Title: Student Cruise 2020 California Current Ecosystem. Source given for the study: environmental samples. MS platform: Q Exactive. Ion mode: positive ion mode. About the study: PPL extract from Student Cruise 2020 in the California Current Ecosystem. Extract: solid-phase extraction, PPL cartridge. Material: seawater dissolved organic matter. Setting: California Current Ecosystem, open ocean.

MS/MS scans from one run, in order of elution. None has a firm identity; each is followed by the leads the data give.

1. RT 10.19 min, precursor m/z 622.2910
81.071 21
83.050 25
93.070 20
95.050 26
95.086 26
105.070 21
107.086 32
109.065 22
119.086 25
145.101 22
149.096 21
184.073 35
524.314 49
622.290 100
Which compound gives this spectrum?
By mass alone: 149.096 C10H13O+, 119.086 C9H11+, 109.065 C7H9O+, 107.086 C8H11+, 105.070 C8H9+, 95.086 C7H11+, 95.050 C6H7O+, 93.070 C7H9+, 83.050 C5H7O+. No confident formula. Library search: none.

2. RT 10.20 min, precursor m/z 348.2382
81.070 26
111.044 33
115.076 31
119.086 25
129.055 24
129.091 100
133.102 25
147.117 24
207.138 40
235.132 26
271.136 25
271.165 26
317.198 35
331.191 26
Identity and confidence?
Likely formula C17H30O6 ([M+NH4]+, ion C17H34NO6+). This scan alone may not settle the call.
Peaks:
- 81.070: C6H9+
- 111.044: C6H7O2+
- 115.076: C6H11O2+
- 119.086: C9H11+
- 129.055: C6H9O3+
- 129.091: C7H13O2+
- 133.102: C10H13+
- 147.117: C11H15+

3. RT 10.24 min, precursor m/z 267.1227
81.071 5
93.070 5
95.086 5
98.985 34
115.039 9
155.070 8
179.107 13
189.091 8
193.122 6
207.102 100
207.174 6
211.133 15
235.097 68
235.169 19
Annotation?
Likely formula C14H18O5 ([M+H]+, ion C14H19O5+).
Peaks:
- 81.071: C6H9+
- 93.070: C7H9+
- 95.086: C7H11+
- 115.039: C5H7O3+
- 155.070: C8H11O3+
- 179.107: C11H15O2+
- 189.091: C12H13O2+
- 193.122: C12H17O2+
- 207.102: C12H15O3+
- 211.133: C12H19O3+
- 235.097: C13H15O4+

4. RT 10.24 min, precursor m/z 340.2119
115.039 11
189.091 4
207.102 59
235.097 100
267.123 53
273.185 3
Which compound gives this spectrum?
Ion formula probably C18H30NO5+.
Peaks:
- 115.039: C5H7O3+
- 207.102: C12H15O3+
- 267.123: C14H19O5+

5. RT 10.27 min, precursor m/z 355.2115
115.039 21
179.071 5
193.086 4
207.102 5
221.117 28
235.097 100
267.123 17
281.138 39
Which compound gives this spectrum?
Ion formula probably C19H31O6+. This scan alone may not settle the call.
Peaks:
- 115.039: C5H7O3+
- 179.071: C10H11O3+
- 207.102: C12H15O3+
- 221.117: C13H17O3+
- 267.123: C14H19O5+
- 281.138: C15H21O5+

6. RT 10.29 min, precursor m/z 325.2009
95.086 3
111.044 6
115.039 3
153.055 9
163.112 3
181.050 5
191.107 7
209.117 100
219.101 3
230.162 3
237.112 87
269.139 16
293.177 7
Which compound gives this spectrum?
Likely formula C18H28O5 ([M+H]+, ion C18H29O5+).
Peaks:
- 111.044: C6H7O2+
- 153.055: C8H9O3+
- 181.050: C9H9O4+
- 191.107: C12H15O2+
- 209.117: C12H17O3+
- 237.112: C13H17O4+
- 269.139: C14H21O5+

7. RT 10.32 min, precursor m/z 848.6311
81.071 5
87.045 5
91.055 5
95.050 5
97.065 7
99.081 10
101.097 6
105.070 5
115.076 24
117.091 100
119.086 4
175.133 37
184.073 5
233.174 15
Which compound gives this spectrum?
[M+NH4]+ of C42H86O15, probably CC(O)COC(C)COC(C)COC(C)COC(C)COC(C)COC(C)COC(C)COC(C)COC(C)COC(C)COC(C)COC(C)COC(C)CO. Likely class: Organooxygen compounds.
Ranked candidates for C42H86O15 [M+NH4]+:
- CC(O)COC(C)COC(C)COC(C)COC(C)COC(C)COC(C)COC(C)COC(C)COC(C)COC(C)COC(C)COC(C)COC(C)CO 0.76
- other 0.24
Peaks:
- 81.071: C6H9+
- 87.045: C4H7O2+
- 91.055: C7H7+
- 95.050: C6H7O+
- 97.065: C6H9O+
- 99.081: C6H11O+
- 101.097: C6H13O+
- 105.070: C8H9+
- 115.076: C6H11O2+
- 117.091: C6H13O2+
- 175.133: C9H19O3+
- 233.174: C12H25O4+

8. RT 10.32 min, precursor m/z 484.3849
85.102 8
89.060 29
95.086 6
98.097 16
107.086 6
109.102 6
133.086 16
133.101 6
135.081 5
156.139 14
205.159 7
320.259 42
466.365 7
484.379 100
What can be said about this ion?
By mass alone: 156.139 C9H18NO+, 135.081 C9H11O+, 133.101 C10H13+, 133.086 C6H13O3+, 109.102 C8H13+, 107.086 C8H11+, 98.097 C6H12N+, 95.086 C7H11+, 89.060 C4H9O2+. No confident formula. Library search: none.

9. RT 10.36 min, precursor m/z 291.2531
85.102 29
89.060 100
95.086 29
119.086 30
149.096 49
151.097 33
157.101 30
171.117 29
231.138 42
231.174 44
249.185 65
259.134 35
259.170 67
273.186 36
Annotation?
Tentatively 2-[2-(2-decoxyethoxy)ethoxy]ethanol, CCCCCCCCCCOCCOCCOCCO or a related isomer (C16H34O4, [M+H]+).

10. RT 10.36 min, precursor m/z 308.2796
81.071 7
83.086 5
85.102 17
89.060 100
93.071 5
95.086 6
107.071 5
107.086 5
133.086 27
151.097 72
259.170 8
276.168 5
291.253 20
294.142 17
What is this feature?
Tentatively 2-[2-(2-decoxyethoxy)ethoxy]ethanol, CCCCCCCCCCOCCOCCOCCO or a related isomer (C16H34O4, [M+NH4]+). Likely class: Organooxygen compounds.
Ranked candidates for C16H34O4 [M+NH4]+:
- 2-[2-(2-decoxyethoxy)ethoxy]ethanol, CCCCCCCCCCOCCOCCOCCO 0.53
- 2-[2-[2-(8-methylnonoxy)ethoxy]ethoxy]ethanol, CC(C)CCCCCCCOCCOCCOCCO 0.11
- other 0.36
Peaks:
- 81.071: C6H9+
- 83.086: C6H11+
- 85.102: C6H13+
- 93.071: C7H9+
- 95.086: C7H11+
- 107.071: C4H11O3+
- 107.086: C8H11+
- 151.097: C6H15O4+
- 291.253: C16H35O4+

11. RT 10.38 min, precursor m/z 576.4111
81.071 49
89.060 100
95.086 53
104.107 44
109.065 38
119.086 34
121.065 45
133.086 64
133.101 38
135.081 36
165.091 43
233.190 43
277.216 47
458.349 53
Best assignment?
Ranked ion formulas (unconfirmed): C30H58NO9+, score 0.72. Assuming C30H58NO9+: fragment formulas: 458.349 C25H48NO6+, 277.216 C18H29O2+, 233.190 C16H25O+, 165.091 C10H13O2+, 135.081 C9H11O+, 133.101 C10H13+, 133.086 C6H13O3+, 121.065 C8H9O+, 119.086 C9H11+, 109.065 C7H9O+, 95.086 C7H11+, 89.060 C4H9O2+, 81.071 C6H9+. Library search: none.

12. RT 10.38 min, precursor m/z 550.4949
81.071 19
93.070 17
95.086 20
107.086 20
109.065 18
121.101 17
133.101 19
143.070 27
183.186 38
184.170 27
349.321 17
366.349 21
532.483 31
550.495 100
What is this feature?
By mass alone: 143.070 C7H11O3+, 133.101 C10H13+, 121.101 C9H13+, 109.065 C7H9O+, 107.086 C8H11+, 95.086 C7H11+, 93.070 C7H9+, 81.071 C6H9+. No confident formula. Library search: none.

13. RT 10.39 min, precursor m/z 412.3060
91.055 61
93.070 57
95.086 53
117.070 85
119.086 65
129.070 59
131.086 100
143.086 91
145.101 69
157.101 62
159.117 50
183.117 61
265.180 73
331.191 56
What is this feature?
Likely formula C23H38O5 ([M+NH4]+, ion C23H42NO5+).
Peaks:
- 91.055: C7H7+
- 93.070: C7H9+
- 95.086: C7H11+
- 117.070: C9H9+
- 119.086: C9H11+
- 129.070: C10H9+
- 131.086: C10H11+
- 143.086: C11H11+
- 145.101: C11H13+
- 157.101: C12H13+
- 159.117: C12H15+
- 183.117: C14H15+
- 265.180: C16H25O3+

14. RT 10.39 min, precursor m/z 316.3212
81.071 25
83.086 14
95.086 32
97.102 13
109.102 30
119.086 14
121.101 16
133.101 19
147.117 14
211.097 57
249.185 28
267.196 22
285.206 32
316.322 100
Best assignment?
Ion formula probably C19H42NO2+. This spectrum alone may not be enough to confirm it.

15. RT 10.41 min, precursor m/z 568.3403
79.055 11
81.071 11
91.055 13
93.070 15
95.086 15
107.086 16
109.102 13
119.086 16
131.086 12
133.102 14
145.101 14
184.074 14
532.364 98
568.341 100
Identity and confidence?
Precursor loses HCl to 532.364. By mass alone: 145.101 C11H13+, 133.102 C10H13+, 131.086 C10H11+, 119.086 C9H11+, 109.102 C8H13+, 107.086 C8H11+, 95.086 C7H11+, 93.070 C7H9+, 91.055 C7H7+, 81.071 C6H9+, 79.055 C6H7+. No confident formula. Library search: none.

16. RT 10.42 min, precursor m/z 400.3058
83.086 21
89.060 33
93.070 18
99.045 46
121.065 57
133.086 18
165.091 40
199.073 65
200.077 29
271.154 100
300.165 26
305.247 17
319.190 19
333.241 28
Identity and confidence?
Likely formula C22H38O5 ([M+NH4]+, ion C22H42NO5+).
Ranked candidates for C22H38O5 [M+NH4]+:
- Triton X-45(n=4), CC(C)(C)CC(C)(C)c1ccc(OCCOCCOCCOCCO)cc1 0.33
- other 0.67
Peaks:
- 83.086: C6H11+
- 93.070: C7H9+
- 99.045: C5H7O2+
- 121.065: C8H9O+
- 165.091: C10H13O2+
- 271.154: C14H23O5+

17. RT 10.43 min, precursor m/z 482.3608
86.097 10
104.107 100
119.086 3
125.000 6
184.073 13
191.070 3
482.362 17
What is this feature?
Probably LPC O-16:0, C24H52NO6P, as [M+H]+.
Peaks:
- 86.097: C5H12N+
- 104.107: C5H14NO+
- 125.000: C2H6O4P+
- 184.073: C5H15NO4P+
- 482.362: C24H53NO6P+ precursor

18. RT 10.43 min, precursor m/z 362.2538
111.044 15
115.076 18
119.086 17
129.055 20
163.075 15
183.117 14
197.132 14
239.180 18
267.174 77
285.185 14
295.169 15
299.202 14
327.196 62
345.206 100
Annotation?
Likely formula C18H32O6 ([M+NH4]+, ion C18H36NO6+). Much of the strong signal is not assigned to this ion.

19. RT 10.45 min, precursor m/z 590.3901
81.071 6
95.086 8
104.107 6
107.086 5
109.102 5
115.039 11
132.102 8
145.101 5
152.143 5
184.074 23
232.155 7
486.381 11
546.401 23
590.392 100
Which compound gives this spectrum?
Precursor loses CO2 to 546.401. By mass alone: 145.101 C11H13+, 132.102 C6H14NO2+, 115.039 C5H7O3+, 109.102 C8H13+, 107.086 C8H11+, 104.107 C5H14NO+, 95.086 C7H11+. No confident formula. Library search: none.

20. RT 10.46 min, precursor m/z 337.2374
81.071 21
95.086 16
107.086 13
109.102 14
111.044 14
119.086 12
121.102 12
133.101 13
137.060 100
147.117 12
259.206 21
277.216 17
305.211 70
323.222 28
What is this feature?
Likely formula C20H32O4 ([M+H]+, ion C20H33O4+).
Peaks:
- 81.071: C6H9+
- 95.086: C7H11+
- 107.086: C8H11+
- 109.102: C8H13+
- 111.044: C6H7O2+
- 119.086: C9H11+
- 121.102: C9H13+
- 133.101: C10H13+
- 137.060: C8H9O2+
- 147.117: C11H15+
- 259.206: C18H27O+
- 277.216: C18H29O2+
- 305.211: C19H29O3+
- 323.222: C19H31O4+

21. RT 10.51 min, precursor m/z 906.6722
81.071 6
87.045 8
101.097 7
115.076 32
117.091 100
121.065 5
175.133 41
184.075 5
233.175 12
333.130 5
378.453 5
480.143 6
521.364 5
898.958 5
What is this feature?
[M+NH4]+ of C45H92O16, probably CC(O)COC(C)COC(C)COC(C)COC(C)COC(C)COC(C)COC(C)COC(C)COC(C)COC(C)COC(C)COC(C)COC(C)COC(C)CO.
Ranked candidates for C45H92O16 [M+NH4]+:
- CC(O)COC(C)COC(C)COC(C)COC(C)COC(C)COC(C)COC(C)COC(C)COC(C)COC(C)COC(C)COC(C)COC(C)COC(C)CO 0.75
- other 0.25
Peaks:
- 81.071: C6H9+
- 87.045: C4H7O2+
- 101.097: C6H13O+
- 115.076: C6H11O2+
- 117.091: C6H13O2+
- 121.065: C8H9O+
- 175.133: C9H19O3+
- 233.175: C12H25O4+

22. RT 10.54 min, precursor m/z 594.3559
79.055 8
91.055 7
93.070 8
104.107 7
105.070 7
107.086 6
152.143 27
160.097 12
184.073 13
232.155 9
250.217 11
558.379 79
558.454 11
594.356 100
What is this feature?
Precursor loses HCl to 558.379. By mass alone: 160.097 C7H14NO3+, 152.143 C10H18N+, 107.086 C8H11+, 105.070 C8H9+, 104.107 C5H14NO+, 93.070 C7H9+, 91.055 C7H7+. No confident formula. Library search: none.

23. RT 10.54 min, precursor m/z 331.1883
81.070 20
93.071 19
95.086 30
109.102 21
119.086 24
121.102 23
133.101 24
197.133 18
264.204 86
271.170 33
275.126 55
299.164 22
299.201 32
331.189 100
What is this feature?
Likely formula C18H28O4 ([M+Na]+, ion C18H28NaO4+). This ion alone may not settle the call.
Peaks:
- 81.070: C6H9+
- 93.071: C7H9+
- 95.086: C7H11+
- 109.102: C8H13+
- 119.086: C9H11+
- 121.102: C9H13+
- 133.101: C10H13+
- 197.133: C15H17+
- 271.170: C18H23O2+
- 275.126: C14H20NaO4+
- 331.189: C18H28NaO4+ precursor

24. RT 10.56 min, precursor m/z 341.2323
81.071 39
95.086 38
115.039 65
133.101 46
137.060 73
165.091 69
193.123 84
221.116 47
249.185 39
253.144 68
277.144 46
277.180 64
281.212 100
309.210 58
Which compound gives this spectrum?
Likely formula C19H32O5 ([M+H]+, ion C19H33O5+).
Peaks:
- 81.071: C6H9+
- 95.086: C7H11+
- 115.039: C5H7O3+
- 133.101: C10H13+
- 137.060: C8H9O2+
- 165.091: C10H13O2+
- 193.123: C12H17O2+
- 249.185: C16H25O2+
- 253.144: C14H21O4+
- 277.180: C17H25O3+
- 281.212: C17H29O3+

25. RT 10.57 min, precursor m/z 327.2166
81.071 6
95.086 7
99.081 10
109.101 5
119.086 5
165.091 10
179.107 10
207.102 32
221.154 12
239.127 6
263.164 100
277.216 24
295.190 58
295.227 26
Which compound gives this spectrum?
Ion formula probably C18H31O5+.
Peaks:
- 81.071: C6H9+
- 95.086: C7H11+
- 99.081: C6H11O+
- 109.101: C8H13+
- 119.086: C9H11+
- 165.091: C10H13O2+
- 179.107: C11H15O2+
- 221.154: C14H21O2+
- 263.164: C16H23O3+
- 295.190: C17H27O4+

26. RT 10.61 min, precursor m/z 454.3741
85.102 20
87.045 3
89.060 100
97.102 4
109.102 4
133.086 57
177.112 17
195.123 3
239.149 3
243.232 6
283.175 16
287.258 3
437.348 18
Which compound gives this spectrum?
Tentatively CCCCCCCCCCCOCCOCCOCCOCCOCCOCCO or a related isomer (C23H48O7, [M+NH4]+). Likely class: Organooxygen compounds.
Ranked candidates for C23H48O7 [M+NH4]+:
- CCCCCCCCCCCOCCOCCOCCOCCOCCOCCO 0.66
- other 0.34
Peaks:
- 85.102: C6H13+
- 89.060: C4H9O2+
- 133.086: C6H13O3+
- 177.112: C8H17O4+
- 243.232: C15H31O2+
- 283.175: C12H27O7+
- 437.348: C23H49O7+

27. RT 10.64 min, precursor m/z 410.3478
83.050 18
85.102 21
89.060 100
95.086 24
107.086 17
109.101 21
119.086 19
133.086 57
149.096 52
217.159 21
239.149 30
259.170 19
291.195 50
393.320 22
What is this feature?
Tentatively 2-[2-[2-[2-(2-undecoxyethoxy)ethoxy]ethoxy]ethoxy]ethanol, CCCCCCCCCCCOCCOCCOCCOCCOCCO or a related isomer (C21H44O6, [M+NH4]+). Likely class: Organooxygen compounds. This scan alone may not settle the call.
Ranked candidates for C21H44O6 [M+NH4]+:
- 2-[2-[2-[2-(2-undecoxyethoxy)ethoxy]ethoxy]ethoxy]ethanol, CCCCCCCCCCCOCCOCCOCCOCCOCCO 0.60
- CC(C)CCCCCCCCOCCOCCOCCOCCOCCO 0.04
- other 0.36
Peaks:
- 83.050: C5H7O+
- 85.102: C6H13+
- 95.086: C7H11+
- 107.086: C8H11+
- 109.101: C8H13+
- 119.086: C9H11+
- 149.096: C10H13O+
- 217.159: C15H21O+
- 239.149: C10H23O6+

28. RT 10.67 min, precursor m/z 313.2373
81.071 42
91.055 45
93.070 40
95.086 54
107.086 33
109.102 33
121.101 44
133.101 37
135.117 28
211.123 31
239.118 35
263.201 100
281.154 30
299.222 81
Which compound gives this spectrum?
Likely formula C18H32O4 ([M+H]+, ion C18H33O4+).
Peaks:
- 81.071: C6H9+
- 91.055: C7H7+
- 93.070: C7H9+
- 95.086: C7H11+
- 107.086: C8H11+
- 109.102: C8H13+
- 121.101: C9H13+
- 133.101: C10H13+
- 135.117: C10H15+
- 263.201: C17H27O2+
- 299.222: C17H31O4+

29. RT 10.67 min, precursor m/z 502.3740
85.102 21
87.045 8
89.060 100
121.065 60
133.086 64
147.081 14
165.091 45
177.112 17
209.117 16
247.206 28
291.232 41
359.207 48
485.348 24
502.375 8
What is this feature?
Tentatively CCCCCCCCCc1ccc(OCCOCCOCCOCCOCCOCCO)cc1 or a related isomer (C27H48O7, [M+NH4]+).
Ranked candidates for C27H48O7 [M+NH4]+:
- CCCCCCC(C)(C)c1ccc(OCCOCCOCCOCCOCCOCCO)cc1 0.21
- CCCCCCCCCc1ccc(OCCOCCOCCOCCOCCOCCO)cc1 0.14
- other 0.65
Peaks:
- 85.102: C6H13+
- 87.045: C4H7O2+
- 121.065: C8H9O+
- 147.081: C10H11O+
- 165.091: C10H13O2+
- 209.117: C12H17O3+
- 247.206: C17H27O+
- 359.207: C18H31O7+
- 485.348: C27H49O7+
- 502.375: C27H52NO7+ precursor
